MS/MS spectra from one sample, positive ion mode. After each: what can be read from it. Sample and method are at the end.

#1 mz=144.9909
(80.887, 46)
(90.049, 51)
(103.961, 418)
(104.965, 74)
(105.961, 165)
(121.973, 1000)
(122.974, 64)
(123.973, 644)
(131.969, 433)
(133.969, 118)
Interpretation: Reads as inorganic or metal-containing ion. Elutes at 13.8 min.

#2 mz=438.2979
(84.098, 69)
(155.010, 70) [C3H8O5P+]
(266.283, 1000) [C18H36N+]
(267.286, 280)
(284.295, 259) [C18H38NO+]
(285.292, 93)
(322.869, 73)
(364.262, 87) [C18H39NO4P+ (C3H6O2 lost)]
(420.291, 88)
(438.295, 95) [precursor]
Interpretation: Tentatively the lipid LPE O-16:1 (C21H44NO6P, [M+H]+). Elutes at 6.7 min.

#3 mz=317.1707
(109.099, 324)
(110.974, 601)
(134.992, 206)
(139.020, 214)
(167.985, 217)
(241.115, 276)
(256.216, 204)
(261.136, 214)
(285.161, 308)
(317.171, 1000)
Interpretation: Formula: undetermined. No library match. Elutes at 7.9 min.

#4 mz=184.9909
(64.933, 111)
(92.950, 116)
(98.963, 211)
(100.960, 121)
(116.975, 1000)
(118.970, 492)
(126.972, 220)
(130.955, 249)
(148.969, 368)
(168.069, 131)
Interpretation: Precursor loses 2 H2O to 148.969. Formula: undetermined. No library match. Elutes at 12.5 min.

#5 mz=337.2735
(81.070, 625) [C6H9+]
(91.054, 719) [C7H7+]
(93.069, 546) [C7H9+]
(95.086, 1000) [C7H11+]
(105.069, 419) [C8H9+]
(109.101, 765) [C8H13+]
(119.085, 357) [C9H11+]
(123.117, 341) [C9H15+]
(133.104, 323)
(337.272, 780) [precursor]
Interpretation: Tentatively the lipid MG 18:2 (C21H38O4, [M+H-H2O]+). Elutes at 7.7 min.

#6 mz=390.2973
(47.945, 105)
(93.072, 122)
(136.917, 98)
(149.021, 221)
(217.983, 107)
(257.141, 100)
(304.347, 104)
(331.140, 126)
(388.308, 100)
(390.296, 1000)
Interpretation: Ion formula probably C22H41NNaO3+. Another ion of the same compound would help confirm this. Elutes at 7.2 min.

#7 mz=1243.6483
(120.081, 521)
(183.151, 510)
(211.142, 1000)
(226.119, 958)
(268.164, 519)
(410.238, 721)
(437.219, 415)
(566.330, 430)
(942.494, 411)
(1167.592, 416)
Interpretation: Low-mass fragments fit 120.081 C8H10N+. Possible markers: 120.081 (phenylalanine immonium). Formula: undetermined. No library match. Elutes at 4.9 min.

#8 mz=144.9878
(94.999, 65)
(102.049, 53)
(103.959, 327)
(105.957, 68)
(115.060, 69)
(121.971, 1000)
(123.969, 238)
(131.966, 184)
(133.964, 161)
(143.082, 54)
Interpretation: Reads as inorganic or metal-containing ion. Elutes at 12.7 min.

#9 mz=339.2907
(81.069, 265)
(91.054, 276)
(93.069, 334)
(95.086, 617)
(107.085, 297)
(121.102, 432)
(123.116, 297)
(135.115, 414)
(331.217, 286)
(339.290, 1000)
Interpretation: Ion formula probably C21H39O3+. Elutes at 8.2 min.

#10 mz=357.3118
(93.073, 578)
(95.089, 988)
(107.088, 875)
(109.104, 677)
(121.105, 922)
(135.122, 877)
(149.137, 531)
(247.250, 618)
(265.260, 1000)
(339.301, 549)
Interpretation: Ion formula probably C20H41N2O3+. The call may need more than this one scan. Much of the strong signal is not assigned to this ion. Elutes at 8.3 min.

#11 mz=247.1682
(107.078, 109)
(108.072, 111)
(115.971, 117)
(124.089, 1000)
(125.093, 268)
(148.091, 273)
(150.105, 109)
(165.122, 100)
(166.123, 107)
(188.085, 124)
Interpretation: Ion formula probably C16H23O2+. Much of the strong signal is not assigned to this ion. Elutes at 11.3 min.

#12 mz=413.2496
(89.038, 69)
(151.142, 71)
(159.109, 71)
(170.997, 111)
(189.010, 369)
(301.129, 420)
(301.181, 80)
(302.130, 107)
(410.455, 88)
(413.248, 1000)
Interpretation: Formula: undetermined. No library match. Elutes at 9.5 min.

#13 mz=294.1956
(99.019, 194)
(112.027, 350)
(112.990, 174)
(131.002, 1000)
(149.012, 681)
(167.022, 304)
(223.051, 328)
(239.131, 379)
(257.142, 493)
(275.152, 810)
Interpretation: Formula: undetermined. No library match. Elutes at 6.5 min.

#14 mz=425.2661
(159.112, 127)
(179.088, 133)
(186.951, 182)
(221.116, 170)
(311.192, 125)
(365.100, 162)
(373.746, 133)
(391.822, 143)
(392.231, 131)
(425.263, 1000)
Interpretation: Ion formula probably C25H38NaO4+. Another ion of the same compound would help confirm this. Much of the strong signal is not assigned to this ion. Elutes at 7.6 min.

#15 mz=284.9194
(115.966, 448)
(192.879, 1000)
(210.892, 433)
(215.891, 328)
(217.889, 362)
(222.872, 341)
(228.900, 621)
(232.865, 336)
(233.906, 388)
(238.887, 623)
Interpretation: Formula: undetermined. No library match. Elutes at 12.4 min.

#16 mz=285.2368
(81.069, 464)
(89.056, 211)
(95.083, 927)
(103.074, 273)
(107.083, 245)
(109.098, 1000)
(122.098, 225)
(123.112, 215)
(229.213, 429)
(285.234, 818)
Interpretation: Formula: undetermined. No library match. Elutes at 7.2 min.

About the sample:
Source: Homo sapiens
MS platform: maXis
Study design: Human breast milk was extracted with different solvents to compare extraction efficiency for untargeted metabolomics. Runs include blanks, dilution tests and solvent screen samples.
Preparation in this study: Breast milk extracted with different solvents; C18 reversed-phase UHPLC, Bruker maXis Impact, positive mode LC-MS/MS.
Sample metadata: material: breast milk; method: C18 RP-UHPLC, positive mode, maXis Impact
Study: Breast Milk metabolomics - Solvent Screen
